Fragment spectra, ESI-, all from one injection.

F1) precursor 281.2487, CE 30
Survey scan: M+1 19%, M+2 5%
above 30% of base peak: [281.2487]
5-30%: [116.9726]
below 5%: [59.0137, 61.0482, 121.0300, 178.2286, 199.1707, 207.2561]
Best ion formula, uncertain: C18H33O2-. Elutes at 1067 s.

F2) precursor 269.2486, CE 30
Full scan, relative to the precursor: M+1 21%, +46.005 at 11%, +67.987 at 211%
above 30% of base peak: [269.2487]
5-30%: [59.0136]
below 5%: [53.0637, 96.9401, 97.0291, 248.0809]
Best ion formula, uncertain: C17H33O2-. Elutes at 1068 s.

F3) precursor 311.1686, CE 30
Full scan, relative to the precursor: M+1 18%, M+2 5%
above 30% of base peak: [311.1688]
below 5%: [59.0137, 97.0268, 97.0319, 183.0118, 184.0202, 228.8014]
Tentatively 4-undecan-3-ylbenzenesulfonic acid, CCCCCCCCC(CC)c1ccc(S(=O)(=O)O)cc1 or a related isomer (C17H28O3S, [M-H]-). Class: Benzene and substituted derivatives. Estimated probability 0.51. Elutes at 1071 s.
Structure candidates for C17H28O3S [M-H]-, most likely first: 4-undecan-3-ylbenzenesulfonic acid, CCCCCCCCC(CC)c1ccc(S(=O)(=O)O)cc1: 6%; 4-undecan-2-ylbenzenesulfonic acid, CCCCCCCCCC(C)c1ccc(S(=O)(=O)O)cc1: 6%; C11-LAS, CCCCCCC(CCCC)c1ccc(S(=O)(=O)O)cc1: 3%; none of these: 85%
Peak formulas, by exact mass: 59.0137 C2H3O2-; 183.0118 C8H7O3S-; 184.0202 C8H8O3S-•; 311.1688 C17H27O3S- (precursor)

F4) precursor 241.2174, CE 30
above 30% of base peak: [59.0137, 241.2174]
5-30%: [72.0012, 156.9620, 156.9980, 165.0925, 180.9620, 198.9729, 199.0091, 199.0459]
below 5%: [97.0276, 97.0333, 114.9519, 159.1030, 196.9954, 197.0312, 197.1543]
Likely formula C15H30O2 ([M-H]-, ion C15H29O2-). The spectrum may be mixed. Elutes at 1072 s.

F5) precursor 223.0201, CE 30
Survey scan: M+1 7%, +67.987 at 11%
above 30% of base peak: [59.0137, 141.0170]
Probably not a sample metabolite as such: salt cluster ion, C6H9O6Na2-. Estimated probability 0.97. Elutes at 1074 s.

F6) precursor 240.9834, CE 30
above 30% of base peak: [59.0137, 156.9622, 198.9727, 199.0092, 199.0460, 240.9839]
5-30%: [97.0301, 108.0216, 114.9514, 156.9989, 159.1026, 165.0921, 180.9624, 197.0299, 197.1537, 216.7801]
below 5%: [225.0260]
Mass differences fit C2H2O to 198.9727. The spectrum may be mixed. Elutes at 1074 s.

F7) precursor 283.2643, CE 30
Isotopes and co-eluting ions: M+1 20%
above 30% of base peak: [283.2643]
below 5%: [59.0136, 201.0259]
Composition C18H35O2-; not identified further. Elutes at 1076 s.

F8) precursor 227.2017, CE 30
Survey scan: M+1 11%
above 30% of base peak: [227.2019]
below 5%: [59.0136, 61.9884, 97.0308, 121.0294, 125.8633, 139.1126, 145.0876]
Composition C14H27O2-; not identified further. Elutes at 1079 s.

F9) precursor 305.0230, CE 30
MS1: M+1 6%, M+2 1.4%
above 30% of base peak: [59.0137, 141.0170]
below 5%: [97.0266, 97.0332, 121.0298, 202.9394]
Probably not a sample metabolite as such: salt cluster ion, C8H12O8Na3-. Estimated probability 0.96. Elutes at 1080 s.

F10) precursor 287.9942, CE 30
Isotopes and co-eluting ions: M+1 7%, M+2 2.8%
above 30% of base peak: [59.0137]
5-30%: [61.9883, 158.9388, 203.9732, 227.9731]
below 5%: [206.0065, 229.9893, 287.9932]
By mass alone: 59.0137 C2H3O2-. Ranked ion formulas (unconfirmed): C6H11NO8PS- (score 0.11, explains 92%). Elutes at 1081 s.

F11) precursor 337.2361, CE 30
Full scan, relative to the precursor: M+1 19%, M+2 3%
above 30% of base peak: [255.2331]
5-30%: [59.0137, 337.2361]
Best ion formula, uncertain: C18H34NaO4-. Another ion of the same compound would help confirm this. Estimated probability 0.75. Elutes at 1085 s.
Peak formulas, by exact mass: 59.0137 C2H3O2-; 255.2331 C16H31O2- loss of C2H3NaO2; 337.2361 C18H34NaO4- (precursor)

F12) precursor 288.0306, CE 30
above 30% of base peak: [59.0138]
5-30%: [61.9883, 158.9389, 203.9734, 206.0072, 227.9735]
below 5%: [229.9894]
By mass alone: 59.0138 C2H3O2-. Ranked ion formulas (unconfirmed): C7H15NO7PS- (score 0.14, explains 84%). The spectrum may be mixed. Elutes at 1085 s.

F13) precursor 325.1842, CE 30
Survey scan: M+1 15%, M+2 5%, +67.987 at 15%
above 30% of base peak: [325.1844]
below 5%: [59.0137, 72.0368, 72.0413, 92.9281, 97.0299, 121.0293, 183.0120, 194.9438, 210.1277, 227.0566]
Best ion formula, uncertain: C18H29O3S-. Estimated probability 0.62. Elutes at 1085 s.
Structure candidates for C18H30O3S [M-H]-, most likely first: 2-dodecylbenzenesulfonic acid, CCCCCCCCCCCCc1ccccc1S(=O)(=O)O: 29%; 4-dodecan-3-ylbenzenesulfonic acid, CCCCCCCCCC(CC)c1ccc(S(=O)(=O)O)cc1: 4%; Dodecylbenzenesulfonic acid, CCCCCCCCCCCCc1ccc(S(=O)(=O)O)cc1: 4%; none of these: 63%
Peak formulas, by exact mass: 59.0137 C2H3O2-; 97.0299 C5H5O2-; 121.0293 C7H5O2-; 183.0120 C8H7O3S-; 210.1277 C12H18O3-•; 325.1844 C18H29O3S- (precursor)

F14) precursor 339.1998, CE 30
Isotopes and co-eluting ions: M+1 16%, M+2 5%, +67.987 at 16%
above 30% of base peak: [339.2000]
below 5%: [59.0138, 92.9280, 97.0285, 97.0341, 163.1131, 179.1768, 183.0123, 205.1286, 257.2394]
Best ion formula, uncertain: C19H31O3S-. Estimated probability 0.58. Elutes at 1085 s.
Structure candidates for C19H32O3S [M-H]-, most likely first: 4-tridecylbenzenesulfonic acid, CCCCCCCCCCCCCc1ccc(S(=O)(=O)O)cc1: 7%; 4-tridecan-3-ylbenzenesulfonic acid, CCCCCCCCCCC(CC)c1ccc(S(=O)(=O)O)cc1: 5%; none of these: 88%
Peak formulas, by exact mass: 59.0138 C2H3O2-; 97.0285 C5H5O2-; 163.1131 C11H15O-; 183.0123 C8H7O3S-; 339.2000 C19H31O3S- (precursor)

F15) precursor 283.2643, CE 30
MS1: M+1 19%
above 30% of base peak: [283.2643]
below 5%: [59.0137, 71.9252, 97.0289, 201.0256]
Likely formula C18H36O2 ([M-H]-, ion C18H35O2-). Elutes at 1086 s.

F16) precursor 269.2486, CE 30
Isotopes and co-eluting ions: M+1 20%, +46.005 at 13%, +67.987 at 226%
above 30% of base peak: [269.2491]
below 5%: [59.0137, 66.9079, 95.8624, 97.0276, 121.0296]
Best ion formula, uncertain: C17H33O2-. Elutes at 1091 s.

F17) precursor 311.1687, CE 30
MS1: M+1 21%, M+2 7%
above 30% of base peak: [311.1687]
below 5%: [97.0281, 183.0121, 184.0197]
Tentatively 4-undecan-3-ylbenzenesulfonic acid, CCCCCCCCC(CC)c1ccc(S(=O)(=O)O)cc1 or a related isomer (C17H28O3S, [M-H]-). Estimated probability 0.51. Elutes at 1092 s.
Structure candidates for C17H28O3S [M-H]-, most likely first: 4-undecan-3-ylbenzenesulfonic acid, CCCCCCCCC(CC)c1ccc(S(=O)(=O)O)cc1: 7%; 4-undecan-2-ylbenzenesulfonic acid, CCCCCCCCCC(C)c1ccc(S(=O)(=O)O)cc1: 6%; C11-LAS, CCCCCCC(CCCC)c1ccc(S(=O)(=O)O)cc1: 3%; none of these: 84%
Peak formulas, by exact mass: 183.0121 C8H7O3S-; 184.0197 C8H8O3S-•; 311.1687 C17H27O3S- (precursor)

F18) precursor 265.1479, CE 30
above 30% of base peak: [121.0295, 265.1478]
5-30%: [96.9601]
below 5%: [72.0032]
Composition C12H25O4S-; not identified further. A better scan would help confirm this. The spectrum may be mixed. Elutes at 1094 s.

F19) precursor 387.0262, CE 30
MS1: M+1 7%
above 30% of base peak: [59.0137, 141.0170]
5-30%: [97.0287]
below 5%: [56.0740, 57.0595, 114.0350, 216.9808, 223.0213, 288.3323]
Probably not a sample metabolite as such: salt cluster ion, C10H15O10Na4-. Estimated probability 0.86. Elutes at 1100 s.

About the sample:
Organism or sample type: Mus musculus
Acquired on: Thermo Q Exactive Plus Orbitrap
Study design: Mouse N2A cells lacking Piezo1 were transfected with an empty tdTomato vector (mock), TMEM120A or TMEM120B. Lipid profiles were compared to test whether TMEM120A changes cellular lipid content, which could explain its inhibition of PIEZO2 channels.
Time: 48 hours after transfection
Strain: N2A Piezo1 knockout cell line
Material: Neuro2A cells
Method: negative ionization, reversed phase lipidomics
Sample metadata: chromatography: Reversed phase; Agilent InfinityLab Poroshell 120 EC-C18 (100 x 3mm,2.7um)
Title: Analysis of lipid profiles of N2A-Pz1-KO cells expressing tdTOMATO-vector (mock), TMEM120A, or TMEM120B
